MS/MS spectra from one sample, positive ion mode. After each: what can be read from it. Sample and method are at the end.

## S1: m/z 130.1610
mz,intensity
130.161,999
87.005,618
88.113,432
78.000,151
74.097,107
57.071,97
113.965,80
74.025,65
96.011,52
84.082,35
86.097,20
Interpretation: Ion formula C8H20N+; adduct and structure open. A better scan would help confirm this. tR 6.5 min.

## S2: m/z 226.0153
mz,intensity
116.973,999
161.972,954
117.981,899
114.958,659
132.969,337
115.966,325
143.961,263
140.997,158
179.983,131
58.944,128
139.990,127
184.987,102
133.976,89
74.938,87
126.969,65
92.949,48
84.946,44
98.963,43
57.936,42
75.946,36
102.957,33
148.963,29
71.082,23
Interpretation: Reads as inorganic or metal-containing ion. tR 6.5 min.

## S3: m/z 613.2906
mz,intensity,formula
462.273,999,
126.024,742,C2H8NO3S+
480.284,566,
498.295,460,C23H48NO6S2+
337.256,347,
209.135,221,C13H21S+
319.245,220,
516.306,201,
227.146,162,C13H23OS+
159.119,147,C9H19S+
213.167,144,C13H25S+
145.103,142,
208.066,142,
199.151,127,
185.135,118,C11H21S+
133.103,115,
119.087,109,
107.087,96,C8H11+
157.104,90,C9H17S+
95.087,85,C7H11+
171.119,85,
81.071,83,C6H9+
105.071,77,C8H9+
143.088,70,
131.087,65,
227.182,65,
183.119,64,C11H19S+
93.071,63,C7H9+
211.151,59,C13H23S+
121.103,58,C9H13+
169.103,57,C10H17S+
147.119,53,
241.198,52,
225.166,50,
109.103,45,C8H13+
91.055,44,C7H7+
Interpretation: [M+NH4]+ of C26H45NO10S2; a weak lead is 3-Sulfocholyltaurine, CC(CCC(=O)NCCS(=O)(=O)O)C1CCC2C3C(O)CC4CC(OS(=O)(=O)O)CCC4(C)C3CC(O)C12C or something close to it. Likely class: Steroids and steroid derivatives. tR 6.5 min.
Possible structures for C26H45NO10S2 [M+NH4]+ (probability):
  3-Sulfocholyltaurine, CC(CCC(=O)NCCS(=O)(=O)O)C1CCC2C3C(O)CC4CC(OS(=O)(=O)O)CCC4(C)C3CC(O)C12C (26%)
  CC(CCC(=O)NCCS(=O)(=O)O)C1CCC2C3C(OS(=O)(=O)O)CC4CC(O)CCC4(C)C3CC(O)C12C (16%)
  something else (58%)

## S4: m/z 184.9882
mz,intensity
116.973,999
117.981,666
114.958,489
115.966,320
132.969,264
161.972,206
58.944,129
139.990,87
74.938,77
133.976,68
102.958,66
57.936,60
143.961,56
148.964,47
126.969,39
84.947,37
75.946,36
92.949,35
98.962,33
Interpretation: Reads as inorganic or metal-containing ion. tR 6.6 min.

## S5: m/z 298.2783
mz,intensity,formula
280.267,999,C18H34NO+ (H2O lost)
56.050,157,C3H6N+
55.055,153,C4H7+
67.055,122,C5H7+
81.071,110,C6H9+
69.071,109,C5H9+
250.257,87,
95.087,84,C7H11+
79.055,73,C6H7+
82.066,67,C5H8N+
93.071,60,C7H9+
262.257,57,
83.087,50,C6H11+
109.103,47,C8H13+
121.103,37,
60.045,31,
107.087,27,
91.055,23,
57.071,20,
Interpretation: Tentative composition C18H36NO2+. A better scan would help confirm this. tR 6.4 min.

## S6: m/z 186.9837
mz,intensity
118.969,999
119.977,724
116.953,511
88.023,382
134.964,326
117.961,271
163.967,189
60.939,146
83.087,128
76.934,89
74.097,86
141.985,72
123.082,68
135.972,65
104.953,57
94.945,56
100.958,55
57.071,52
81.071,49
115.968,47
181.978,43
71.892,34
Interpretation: Reads as inorganic or metal-containing ion. tR 6.5 min.

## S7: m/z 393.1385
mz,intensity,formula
179.036,999,
85.029,970,C4H5O2+
287.095,363,C16H15O5+
393.138,331,C23H21O6+ precursor
167.036,280,
197.047,279,
299.096,257,
107.050,243,C7H7O+
147.046,204,C9H7O2+
149.025,162,C8H5O3+
86.033,73,
121.030,68,C7H5O2+
95.050,56,C6H7O+
119.087,49,C9H11+
133.102,48,C10H13+
175.841,46,
Interpretation: Ion C23H21O6+, likely [M+H]+ of C23H20O6; structure open. A better scan would help confirm this. tR 6.5 min.
Possible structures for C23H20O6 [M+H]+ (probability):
  COc1cc(O)c(Cc2ccccc2O)c(O)c1C(=O)C=Cc1ccc(O)cc1 (12%)
  something else (88%)

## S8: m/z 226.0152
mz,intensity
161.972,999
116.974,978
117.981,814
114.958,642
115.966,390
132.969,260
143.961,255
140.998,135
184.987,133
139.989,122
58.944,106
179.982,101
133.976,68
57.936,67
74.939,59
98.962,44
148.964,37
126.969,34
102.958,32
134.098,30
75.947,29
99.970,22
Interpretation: Reads as inorganic or metal-containing ion. tR 6.6 min.

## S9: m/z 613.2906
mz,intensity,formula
462.273,999,
126.024,654,C2H8NO3S+
480.284,554,
498.294,490,C23H48NO6S2+
337.257,371,
209.135,231,
516.305,222,
319.245,194,
227.146,160,C13H23OS+
159.119,152,
199.151,143,
208.067,130,
213.167,113,C13H25S+
119.087,108,
107.087,102,C8H11+
157.103,100,
81.071,100,C6H9+
145.103,98,C8H17S+
105.072,95,
133.103,82,
185.135,80,
95.087,77,C7H11+
211.151,77,
171.119,71,
183.119,69,
131.087,66,
227.183,65,C14H27S+
143.087,61,
147.119,53,
121.103,52,C9H13+
55.055,50,C4H7+
79.055,48,C6H7+
93.071,46,C7H9+
533.332,46,C26H49N2O7S+ (SO3 lost)
241.197,44,
109.103,43,C8H13+
Interpretation: [M+NH4]+ of C26H45NO10S2; a weak lead is 3-Sulfocholyltaurine, CC(CCC(=O)NCCS(=O)(=O)O)C1CCC2C3C(O)CC4CC(OS(=O)(=O)O)CCC4(C)C3CC(O)C12C or something close to it. tR 6.6 min.
Possible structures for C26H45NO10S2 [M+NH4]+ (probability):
  3-Sulfocholyltaurine, CC(CCC(=O)NCCS(=O)(=O)O)C1CCC2C3C(O)CC4CC(OS(=O)(=O)O)CCC4(C)C3CC(O)C12C (26%)
  CC(CCC(=O)NCCS(=O)(=O)O)C1CCC2C3C(OS(=O)(=O)O)CC4CC(O)CCC4(C)C3CC(O)C12C (16%)
  something else (58%)

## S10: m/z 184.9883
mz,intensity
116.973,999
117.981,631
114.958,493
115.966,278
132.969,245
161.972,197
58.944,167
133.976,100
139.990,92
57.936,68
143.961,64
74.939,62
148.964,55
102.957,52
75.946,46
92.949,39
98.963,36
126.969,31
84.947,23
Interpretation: Reads as inorganic or metal-containing ion. tR 6.5 min.

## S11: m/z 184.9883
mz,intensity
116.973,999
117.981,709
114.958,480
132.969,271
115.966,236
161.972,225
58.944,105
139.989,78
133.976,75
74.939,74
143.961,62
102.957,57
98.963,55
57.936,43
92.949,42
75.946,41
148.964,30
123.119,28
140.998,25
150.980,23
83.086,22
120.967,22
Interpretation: Reads as inorganic or metal-containing ion. tR 6.4 min.

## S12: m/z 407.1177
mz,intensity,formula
407.118,999,
301.076,379,
313.074,316,C17H13O6+ (C6H6O lost)
107.051,246,C7H7O+
121.030,142,C7H5O2+
79.055,76,C6H7+
189.836,69,
214.778,66,
193.064,64,C14H9O+
89.963,56,
Interpretation: Tentative composition C23H19O7+. A better scan would help confirm this. tR 6.5 min.

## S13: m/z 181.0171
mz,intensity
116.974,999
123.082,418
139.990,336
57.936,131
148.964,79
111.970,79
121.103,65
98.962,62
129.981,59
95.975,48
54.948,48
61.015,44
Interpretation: Reads as inorganic or metal-containing ion. tR 6.5 min.

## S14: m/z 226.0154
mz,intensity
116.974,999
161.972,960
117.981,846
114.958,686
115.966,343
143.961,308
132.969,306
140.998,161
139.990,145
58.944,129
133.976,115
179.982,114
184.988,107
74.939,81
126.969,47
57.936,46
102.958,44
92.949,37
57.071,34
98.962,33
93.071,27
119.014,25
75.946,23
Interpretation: Reads as inorganic or metal-containing ion. tR 6.4 min.

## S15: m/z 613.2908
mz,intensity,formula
462.273,999,
126.024,609,C2H8NO3S+
480.284,519,
498.295,450,C23H48NO6S2+
337.256,332,
516.306,199,
209.135,194,
319.246,168,
227.146,144,
199.151,119,
159.119,118,C9H19S+
208.066,113,
107.087,97,C8H11+
105.071,95,C8H9+
95.087,91,C7H11+
213.166,90,
145.103,90,
157.103,85,
185.134,83,
119.087,82,
227.182,80,
81.071,73,C6H9+
183.119,65,
211.151,64,
147.119,63,
133.103,61,
131.087,59,
121.103,59,C9H13+
93.071,58,C7H9+
143.087,54,
161.135,52,
169.103,50,
533.334,49,
171.119,44,C10H19S+
55.055,44,C4H7+
79.055,42,C6H7+
Interpretation: [M+NH4]+ of C26H45NO10S2; a weak lead is 3-Sulfocholyltaurine, CC(CCC(=O)NCCS(=O)(=O)O)C1CCC2C3C(O)CC4CC(OS(=O)(=O)O)CCC4(C)C3CC(O)C12C or something close to it. tR 6.5 min.
Possible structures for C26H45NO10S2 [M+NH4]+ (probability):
  3-Sulfocholyltaurine, CC(CCC(=O)NCCS(=O)(=O)O)C1CCC2C3C(O)CC4CC(OS(=O)(=O)O)CCC4(C)C3CC(O)C12C (26%)
  CC(CCC(=O)NCCS(=O)(=O)O)C1CCC2C3C(OS(=O)(=O)O)CC4CC(O)CCC4(C)C3CC(O)C12C (16%)
  something else (58%)

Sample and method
Source: Mus musculus
Instrument: Q Exactive
Study: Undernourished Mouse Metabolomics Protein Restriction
